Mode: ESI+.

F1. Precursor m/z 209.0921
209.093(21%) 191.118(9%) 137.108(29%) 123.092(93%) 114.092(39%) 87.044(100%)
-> Ion C10H13N2O3+, likely [M+H]+ of C10H12N2O3; structure open. Collision energy 30.
Peak formulas, by exact mass: 209.093 C10H13N2O3+ (precursor); 137.108 C8H13N2+ (loss of C2O3); 123.092 C7H11N2+ (loss of C3H2O3); 87.044 C4H7O2+

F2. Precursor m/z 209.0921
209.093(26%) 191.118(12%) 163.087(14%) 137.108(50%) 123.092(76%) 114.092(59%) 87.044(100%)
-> Ion C10H13N2O3+, likely [M+H]+ of C10H12N2O3; structure open. Collision energy 30.
Peak formulas, by exact mass: 209.093 C10H13N2O3+ (precursor); 163.087 C9H11N2O+ (loss of CH2O2); 137.108 C8H13N2+ (loss of C2O3); 123.092 C7H11N2+ (loss of C3H2O3); 87.044 C4H7O2+

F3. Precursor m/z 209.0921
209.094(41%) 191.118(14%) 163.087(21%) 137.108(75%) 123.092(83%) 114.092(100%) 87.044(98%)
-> Ion C10H13N2O3+, likely [M+H]+ of C10H12N2O3; structure open. Collision energy 30.
Peak formulas, by exact mass: 209.094 C10H13N2O3+ (precursor); 163.087 C9H11N2O+ (loss of CH2O2); 137.108 C8H13N2+ (loss of C2O3); 123.092 C7H11N2+ (loss of C3H2O3); 87.044 C4H7O2+

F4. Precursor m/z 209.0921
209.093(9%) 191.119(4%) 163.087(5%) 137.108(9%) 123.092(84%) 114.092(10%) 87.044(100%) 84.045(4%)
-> Ion C10H13N2O3+, likely [M+H]+ of C10H12N2O3; structure open. Collision energy 30.
Peak formulas, by exact mass: 209.093 C10H13N2O3+ (precursor); 163.087 C9H11N2O+ (loss of CH2O2); 137.108 C8H13N2+ (loss of C2O3); 123.092 C7H11N2+ (loss of C3H2O3); 87.044 C4H7O2+; 84.045 C4H6NO+

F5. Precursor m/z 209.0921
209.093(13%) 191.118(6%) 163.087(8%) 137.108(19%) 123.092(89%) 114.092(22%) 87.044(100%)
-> Ion C10H13N2O3+, likely [M+H]+ of C10H12N2O3; structure open. Collision energy 30.
Peak formulas, by exact mass: 209.093 C10H13N2O3+ (precursor); 163.087 C9H11N2O+ (loss of CH2O2); 137.108 C8H13N2+ (loss of C2O3); 123.092 C7H11N2+ (loss of C3H2O3); 87.044 C4H7O2+

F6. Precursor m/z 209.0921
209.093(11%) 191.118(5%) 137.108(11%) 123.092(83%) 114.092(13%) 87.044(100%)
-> Ion C10H13N2O3+, likely [M+H]+ of C10H12N2O3; structure open. Collision energy 30.
Peak formulas, by exact mass: 209.093 C10H13N2O3+ (precursor); 137.108 C8H13N2+ (loss of C2O3); 123.092 C7H11N2+ (loss of C3H2O3); 87.044 C4H7O2+

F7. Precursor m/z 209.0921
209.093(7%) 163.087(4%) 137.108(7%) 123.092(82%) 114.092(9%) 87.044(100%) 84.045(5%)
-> Ion C10H13N2O3+, likely [M+H]+ of C10H12N2O3; structure open. Collision energy 30.
Peak formulas, by exact mass: 209.093 C10H13N2O3+ (precursor); 137.108 C8H13N2+ (loss of C2O3); 123.092 C7H11N2+ (loss of C3H2O3); 87.044 C4H7O2+; 84.045 C4H6NO+

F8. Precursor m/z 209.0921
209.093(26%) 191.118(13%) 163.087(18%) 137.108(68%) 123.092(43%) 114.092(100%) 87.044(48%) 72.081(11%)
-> Ion C10H13N2O3+, likely [M+H]+ of C10H12N2O3; structure open. Collision energy 30.
Peak formulas, by exact mass: 209.093 C10H13N2O3+ (precursor); 163.087 C9H11N2O+ (loss of CH2O2); 137.108 C8H13N2+ (loss of C2O3); 123.092 C7H11N2+ (loss of C3H2O3); 87.044 C4H7O2+; 72.081 C4H10N+

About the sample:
Mass spectrometer: Thermo Orbitrap Exploris 480
Clinical group: ME/CFS patient
Material: feces
Extract: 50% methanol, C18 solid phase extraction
Sample metadata: condition: MECFS; chromatography: Reversed phase; CORTECS UPLC T3 (50 x 2.1mm, 1.6um); sample source: Fecal sample
Data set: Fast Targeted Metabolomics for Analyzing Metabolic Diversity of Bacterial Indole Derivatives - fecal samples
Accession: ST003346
